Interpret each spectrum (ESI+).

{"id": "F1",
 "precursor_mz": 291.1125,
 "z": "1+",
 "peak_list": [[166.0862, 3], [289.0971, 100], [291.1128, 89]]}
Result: Ion formula probably C18H15N2O2+. This scan alone may not settle the call. Retention 4.4 min.

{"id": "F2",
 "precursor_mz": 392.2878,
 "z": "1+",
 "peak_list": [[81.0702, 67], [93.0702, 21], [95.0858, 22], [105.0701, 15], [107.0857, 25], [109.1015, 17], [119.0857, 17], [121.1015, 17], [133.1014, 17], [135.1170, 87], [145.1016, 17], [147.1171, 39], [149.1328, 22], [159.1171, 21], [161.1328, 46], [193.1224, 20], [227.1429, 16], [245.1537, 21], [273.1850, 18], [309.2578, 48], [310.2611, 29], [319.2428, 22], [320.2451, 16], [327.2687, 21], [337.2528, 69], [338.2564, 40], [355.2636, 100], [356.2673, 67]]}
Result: [M+H]+ of C24H38O4; probably 12-Ketolithocholic acid, CC(CCC(=O)O)C1CCC2C3CCC4CC(O)CCC4(C)C3CC(=O)C12C or a near isomer. Class: Steroids and steroid derivatives. What was isolated is the M+1 isotope of that ion. Retention 4.4 min.

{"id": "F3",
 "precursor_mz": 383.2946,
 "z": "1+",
 "peak_list": [[81.0702, 7, "C6H9+"], [93.0700, 16, "C7H9+"], [95.0857, 17, "C7H11+"], [105.0698, 7, "C8H9+"], [107.0857, 18, "C8H11+"], [109.1016, 8, "C8H13+"], [111.0808, 7, "C7H11O+"], [121.1015, 6, "C9H13+"], [129.0911, 18, "C7H13O2+"], [131.0861, 6, "C10H11+"], [143.0857, 5, "C11H11+"], [145.0068, 20], [145.1012, 17, "C11H13+"], [146.0102, 6], [147.1173, 7, "C11H15+"], [157.1010, 6, "C12H13+"], [159.1171, 25, "C12H15+"], [171.1171, 8, "C13H15+"], [173.1323, 6, "C13H17+"], [185.1326, 6, "C14H17+"], [197.1331, 6, "C15H17+"], [199.1484, 9, "C15H19+"], [211.1494, 6, "C16H19+"], [251.1794, 7, "C19H23+"], [329.2468, 5, "C22H33O2+ (loss of C4H6)"], [347.2726, 6, "C26H35+ (loss of 2 H2O)"], [365.2841, 15, "C26H37O+ (loss of H2O)"], [383.2957, 100, "C26H39O2+ (precursor)"]]}
Result: Ion formula probably C26H39O2+. Retention 4.3 min.

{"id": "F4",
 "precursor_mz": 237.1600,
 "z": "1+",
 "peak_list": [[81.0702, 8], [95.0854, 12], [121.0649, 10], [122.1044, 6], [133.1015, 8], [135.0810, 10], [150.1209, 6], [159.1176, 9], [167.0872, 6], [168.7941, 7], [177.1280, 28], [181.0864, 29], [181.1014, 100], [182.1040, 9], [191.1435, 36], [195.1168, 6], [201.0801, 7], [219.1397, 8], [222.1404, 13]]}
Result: Fragments with one fitting formula: 159.1176 C12H15+, 135.0810 C9H11O+, 133.1015 C10H13+, 121.0649 C8H9O+, 95.0854 C7H11+, 81.0702 C6H9+. Retention 4.4 min.

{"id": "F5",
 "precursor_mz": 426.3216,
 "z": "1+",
 "peak_list": [[81.0702, 10, "C6H9+"], [93.0702, 6, "C7H9+"], [95.0855, 8, "C7H11+"], [99.0442, 6, "C5H7O2+"], [105.0702, 5, "C8H9+"], [107.0858, 5, "C8H11+"], [109.1014, 5, "C8H13+"], [119.0857, 8, "C9H11+"], [121.1014, 8, "C9H13+"], [131.0858, 5, "C10H11+"], [133.1014, 8, "C10H13+"], [135.1169, 6, "C10H15+"], [145.1015, 9, "C11H13+"], [147.1174, 8, "C11H15+"], [159.1171, 16, "C12H15+"], [161.1328, 18, "C12H17+"], [175.1484, 6, "C13H19+"], [185.1324, 7, "C14H17+"], [199.1484, 6, "C15H19+"], [213.1644, 8, "C16H21+"], [301.2164, 8], [313.2144, 9], [319.2429, 7], [337.2550, 8], [355.2639, 100, "C24H35O2+ (loss of H9NO3)"], [356.2675, 10], [373.2744, 38, "C24H37O3+ (loss of 2 H2O + NH3)"], [374.2785, 6]]}
Result: [M+NH4]+ of C24H40O5, probably Muricholic acid, CC(CCC(=O)O)C1CCC2C3C(O)C(O)C4CC(O)CCC4(C)C3CCC12C. Class: Steroids and steroid derivatives. Retention 4.3 min.
Candidates for C24H40O5 [M+NH4]+, with the chance of each: Muricholic acid, CC(CCC(=O)O)C1CCC2C3C(O)C(O)C4CC(O)CCC4(C)C3CCC12C (0.72); CC(CCC(=O)O)C1CCC2C3C(O)CC4CC(O)CCC4(C)C3C(O)CC12C (0.05); other (0.23)

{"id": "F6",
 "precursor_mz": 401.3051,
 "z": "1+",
 "peak_list": [[83.0857, 9, "C6H11+"], [93.0699, 10, "C7H9+"], [95.0857, 22, "C7H11+"], [105.0699, 9, "C8H9+"], [107.0852, 16, "C8H11+"], [109.1010, 18, "C8H13+"], [111.0805, 11, "C7H11O+"], [113.0960, 12, "C7H13O+"], [119.0855, 9, "C9H11+"], [121.1014, 11, "C9H13+"], [129.0911, 24, "C7H13O2+"], [133.1011, 10, "C10H13+"], [143.0856, 5, "C11H11+"], [145.1019, 17, "C11H13+"], [147.1171, 12, "C11H15+"], [157.1013, 11, "C12H13+"], [159.1172, 18, "C12H15+"], [169.1028, 11], [171.1166, 12, "C13H15+"], [173.1328, 10, "C13H17+"], [185.1325, 11, "C14H17+"], [197.1333, 9, "C15H17+"], [213.1643, 13, "C16H21+"], [251.1798, 9], [253.1954, 13, "C19H25+"], [365.2858, 11, "C26H37O+ (loss of 2 H2O)"], [383.2973, 48], [401.3066, 100, "C26H41O3+ (precursor)"]]}
Result: Ion formula C26H41O3+; adduct and structure open. Class: Steroids and steroid derivatives. Retention 4.3 min.

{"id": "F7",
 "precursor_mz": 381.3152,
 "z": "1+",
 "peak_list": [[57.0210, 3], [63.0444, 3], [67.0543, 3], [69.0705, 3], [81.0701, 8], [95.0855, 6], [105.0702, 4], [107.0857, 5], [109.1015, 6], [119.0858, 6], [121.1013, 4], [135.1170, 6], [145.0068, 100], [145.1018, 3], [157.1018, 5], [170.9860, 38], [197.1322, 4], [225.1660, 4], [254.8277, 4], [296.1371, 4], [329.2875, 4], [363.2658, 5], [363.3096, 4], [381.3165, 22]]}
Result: Ion formula C27H41O+; adduct and structure open. This scan alone may not settle the call. Much of the strong signal is not assigned to this ion. Retention 4.4 min.

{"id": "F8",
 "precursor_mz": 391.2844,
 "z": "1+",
 "peak_list": [[81.0702, 44, "C6H9+"], [93.0700, 10, "C7H9+"], [95.0857, 18, "C7H11+"], [105.0700, 11, "C8H9+"], [107.0857, 16, "C8H11+"], [109.1013, 13, "C8H13+"], [121.1014, 12, "C9H13+"], [133.1012, 12, "C10H13+"], [135.1169, 65, "C10H15+"], [145.1013, 13, "C11H13+"], [147.1169, 28, "C11H15+"], [149.1328, 13, "C11H17+"], [159.1169, 13, "C12H15+"], [161.1327, 34, "C12H17+"], [185.1327, 11, "C14H17+"], [193.1224, 15, "C12H17O2+"], [199.1484, 11, "C15H19+"], [209.1327, 15, "C16H17+"], [227.1792, 14, "C17H23+"], [245.1537, 16, "C16H21O2+"], [273.1853, 20, "C18H25O2+"], [309.2575, 50, "C23H33+ (loss of CH6O4)"], [319.2420, 23, "C24H31+ (loss of H8O4)"], [327.2684, 17, "C23H35O+ (loss of CH2O2 + H2O)"], [337.2528, 60, "C24H33O+ (loss of 3 H2O)"], [355.2636, 100, "C24H35O2+ (loss of 2 H2O)"], [356.2666, 11], [373.2738, 12, "C24H37O3+ (loss of H2O)"]]}
Result: C24H39O4+; most likely C24H38O4 as [M+H]+. No structure assigned. Class: Steroids and steroid derivatives. Retention 4.4 min.
Candidates for C24H38O4 [M+H]+, with the chance of each: Apocholic acid, CC(CCC(=O)O)C1CCC2=C3CCC4CC(O)CCC4(C)C3CC(O)C21C (0.30); CC(CCC(=O)O)C1CCC2C3CCC4CCCCC4(C)C3C(=O)C(O)C12C (0.08); 3beta-Hydroxy-11-oxo-5beta-cholan-24-oic Acid, CC(CCC(=O)O)C1CCC2C3CCC4CC(O)CCC4(C)C3C(=O)CC12C (0.06); 3a,7k-chenodeoxy-cholic-acid, CC(CCC(=O)O)C1CCC2C3C(=O)CC4CC(O)CCC4(C)C3CCC12C (0.04); other (0.52)

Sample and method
Organism or sample type: Rattus norvegicus
Instrument: Q Exactive
Preparation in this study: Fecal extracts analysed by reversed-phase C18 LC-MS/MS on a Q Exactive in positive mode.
Material: feces
Setting: chronic disruption of rhythms
Treatment: control diet
Study: ONR Primary - Rat - fecal
Repository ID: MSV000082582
